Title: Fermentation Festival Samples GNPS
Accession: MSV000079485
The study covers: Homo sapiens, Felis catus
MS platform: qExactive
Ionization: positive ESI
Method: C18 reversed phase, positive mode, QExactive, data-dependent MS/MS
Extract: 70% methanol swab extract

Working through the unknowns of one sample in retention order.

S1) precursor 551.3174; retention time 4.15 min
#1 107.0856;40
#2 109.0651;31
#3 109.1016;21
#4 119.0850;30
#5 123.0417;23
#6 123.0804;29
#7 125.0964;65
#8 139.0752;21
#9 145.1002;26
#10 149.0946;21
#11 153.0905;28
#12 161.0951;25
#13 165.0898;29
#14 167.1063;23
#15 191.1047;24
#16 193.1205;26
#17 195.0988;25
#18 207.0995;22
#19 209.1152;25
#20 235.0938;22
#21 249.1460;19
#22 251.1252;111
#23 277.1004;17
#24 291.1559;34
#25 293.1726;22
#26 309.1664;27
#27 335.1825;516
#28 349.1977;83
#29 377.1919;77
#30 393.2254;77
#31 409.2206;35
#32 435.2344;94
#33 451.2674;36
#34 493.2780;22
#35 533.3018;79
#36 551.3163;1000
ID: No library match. No formula scored well. Small ions: 125.0964 C8H13O+, 123.0804 C8H11O+, 119.0850 C9H11+, 109.0651 C7H9O+, 107.0856 C8H11+.

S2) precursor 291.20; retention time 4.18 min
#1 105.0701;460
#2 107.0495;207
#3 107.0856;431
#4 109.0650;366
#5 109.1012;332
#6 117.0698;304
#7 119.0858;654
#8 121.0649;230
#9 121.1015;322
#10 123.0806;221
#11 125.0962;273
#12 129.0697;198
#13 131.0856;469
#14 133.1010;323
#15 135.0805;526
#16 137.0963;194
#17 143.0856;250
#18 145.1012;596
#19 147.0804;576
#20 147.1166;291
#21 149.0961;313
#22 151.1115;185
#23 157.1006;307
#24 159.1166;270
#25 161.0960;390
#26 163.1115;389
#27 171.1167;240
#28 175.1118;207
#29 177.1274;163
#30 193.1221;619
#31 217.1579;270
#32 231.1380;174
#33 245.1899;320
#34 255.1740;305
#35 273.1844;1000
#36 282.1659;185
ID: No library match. No formula scored well.

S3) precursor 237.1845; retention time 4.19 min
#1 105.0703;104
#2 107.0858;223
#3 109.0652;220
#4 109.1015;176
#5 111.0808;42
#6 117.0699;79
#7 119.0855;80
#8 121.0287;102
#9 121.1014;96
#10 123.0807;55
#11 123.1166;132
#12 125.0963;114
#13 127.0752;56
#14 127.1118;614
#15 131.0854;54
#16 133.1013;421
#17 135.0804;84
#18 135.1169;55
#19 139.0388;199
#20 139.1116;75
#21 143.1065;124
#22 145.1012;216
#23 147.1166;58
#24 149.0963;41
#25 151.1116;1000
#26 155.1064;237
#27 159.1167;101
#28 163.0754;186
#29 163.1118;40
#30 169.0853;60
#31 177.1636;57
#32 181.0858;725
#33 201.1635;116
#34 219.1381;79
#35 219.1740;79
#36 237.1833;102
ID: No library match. No formula scored well. Small ions: 155.1064 C9H15O2+, 151.1116 C10H15O+, 147.1166 C11H15+, 143.1065 C8H15O2+, 139.1116 C9H15O+, 135.1169 C10H15+, 135.0804 C9H11O+, 133.1013 C10H13+, 127.1118 C8H15O+, 127.0752 C7H11O2+, 125.0963 C8H13O+, 123.1166 C9H15+, 123.0807 C8H11O+, 121.1014 C9H13+, 119.0855 C9H11+, 109.1015 C8H13+, 109.0652 C7H9O+, 107.0858 C8H11+, 105.0703 C8H9+.

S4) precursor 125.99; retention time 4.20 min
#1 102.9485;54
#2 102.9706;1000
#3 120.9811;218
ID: Likely inorganic or metal-containing ion.

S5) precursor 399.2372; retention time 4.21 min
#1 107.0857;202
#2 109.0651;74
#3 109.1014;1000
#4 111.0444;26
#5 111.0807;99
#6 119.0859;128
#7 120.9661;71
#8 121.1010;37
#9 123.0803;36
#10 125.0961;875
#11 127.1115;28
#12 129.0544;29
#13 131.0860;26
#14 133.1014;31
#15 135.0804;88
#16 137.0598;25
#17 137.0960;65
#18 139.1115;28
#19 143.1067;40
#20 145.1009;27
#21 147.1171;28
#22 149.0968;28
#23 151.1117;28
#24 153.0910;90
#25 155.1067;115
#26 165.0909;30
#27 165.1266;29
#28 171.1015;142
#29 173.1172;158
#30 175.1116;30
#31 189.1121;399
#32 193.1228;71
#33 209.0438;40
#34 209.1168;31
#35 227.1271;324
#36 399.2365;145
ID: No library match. No formula scored well. Small ions: 173.1172 C9H17O3+, 171.1015 C9H15O3+, 155.1067 C9H15O2+, 137.0960 C9H13O+, 135.0804 C9H11O+, 125.0961 C8H13O+, 119.0859 C9H11+, 111.0807 C7H11O+, 109.1014 C8H13+, 109.0651 C7H9O+, 107.0857 C8H11+.

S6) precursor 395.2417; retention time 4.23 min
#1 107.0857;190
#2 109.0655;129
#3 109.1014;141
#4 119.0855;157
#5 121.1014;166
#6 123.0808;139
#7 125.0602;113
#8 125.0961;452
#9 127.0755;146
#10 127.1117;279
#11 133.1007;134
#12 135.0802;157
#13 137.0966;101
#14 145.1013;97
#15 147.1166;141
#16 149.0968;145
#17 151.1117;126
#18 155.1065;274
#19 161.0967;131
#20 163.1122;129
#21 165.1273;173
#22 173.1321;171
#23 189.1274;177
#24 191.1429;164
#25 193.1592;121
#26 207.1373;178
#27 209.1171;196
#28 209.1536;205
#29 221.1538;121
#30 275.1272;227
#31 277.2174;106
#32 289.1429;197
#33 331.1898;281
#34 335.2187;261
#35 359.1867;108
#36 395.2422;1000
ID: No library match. No formula scored well. Small ions: 173.1321 C13H17+, 165.1273 C11H17O+, 163.1122 C11H15O+, 155.1065 C9H15O2+, 151.1117 C10H15O+, 147.1166 C11H15+, 145.1013 C11H13+, 137.0966 C9H13O+, 135.0802 C9H11O+, 133.1007 C10H13+, 127.1117 C8H15O+, 127.0755 C7H11O2+, 125.0961 C8H13O+, 125.0602 C7H9O2+, 123.0808 C8H11O+, 121.1014 C9H13+, 119.0855 C9H11+, 109.1014 C8H13+, 107.0857 C8H11+.

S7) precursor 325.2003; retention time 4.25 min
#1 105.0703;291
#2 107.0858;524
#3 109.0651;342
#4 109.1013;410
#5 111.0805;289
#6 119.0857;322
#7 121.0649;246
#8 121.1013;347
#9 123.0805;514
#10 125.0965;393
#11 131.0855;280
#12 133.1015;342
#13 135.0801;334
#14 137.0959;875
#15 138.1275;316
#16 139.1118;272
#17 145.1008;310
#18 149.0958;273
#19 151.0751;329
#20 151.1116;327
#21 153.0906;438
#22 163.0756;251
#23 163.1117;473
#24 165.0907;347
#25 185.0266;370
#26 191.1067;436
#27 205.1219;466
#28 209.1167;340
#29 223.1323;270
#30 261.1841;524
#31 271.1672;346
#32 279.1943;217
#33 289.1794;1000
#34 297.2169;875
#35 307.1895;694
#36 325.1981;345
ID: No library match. No formula scored well. Small ions: 163.1117 C11H15O+, 151.1116 C10H15O+, 149.0958 C10H13O+, 145.1008 C11H13+, 139.1118 C9H15O+, 138.1275 C9H16N+, 137.0959 C9H13O+, 133.1015 C10H13+, 131.0855 C10H11+, 125.0965 C8H13O+, 123.0805 C8H11O+, 121.1013 C9H13+, 121.0649 C8H9O+, 119.0857 C9H11+, 111.0805 C7H11O+, 109.1013 C8H13+, 109.0651 C7H9O+, 107.0858 C8H11+, 105.0703 C8H9+.

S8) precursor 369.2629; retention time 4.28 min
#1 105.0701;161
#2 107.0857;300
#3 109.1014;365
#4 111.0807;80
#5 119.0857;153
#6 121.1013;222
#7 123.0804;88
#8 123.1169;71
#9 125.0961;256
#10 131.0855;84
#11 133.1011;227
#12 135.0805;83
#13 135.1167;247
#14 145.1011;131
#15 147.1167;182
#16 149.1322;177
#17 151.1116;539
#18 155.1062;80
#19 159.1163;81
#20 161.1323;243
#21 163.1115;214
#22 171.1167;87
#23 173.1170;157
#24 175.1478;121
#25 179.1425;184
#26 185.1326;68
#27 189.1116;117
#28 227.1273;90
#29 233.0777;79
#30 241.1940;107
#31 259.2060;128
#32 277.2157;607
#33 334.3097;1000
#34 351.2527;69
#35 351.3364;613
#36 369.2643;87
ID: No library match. No formula scored well. Small ions: 163.1115 C11H15O+, 161.1323 C12H17+, 159.1163 C12H15+, 151.1116 C10H15O+, 149.1322 C11H17+, 147.1167 C11H15+, 145.1011 C11H13+, 135.1167 C10H15+, 135.0805 C9H11O+, 133.1011 C10H13+, 131.0855 C10H11+, 125.0961 C8H13O+, 123.1169 C9H15+, 123.0804 C8H11O+, 121.1013 C9H13+, 119.0857 C9H11+, 111.0807 C7H11O+, 109.1014 C8H13+, 107.0857 C8H11+, 105.0701 C8H9+.
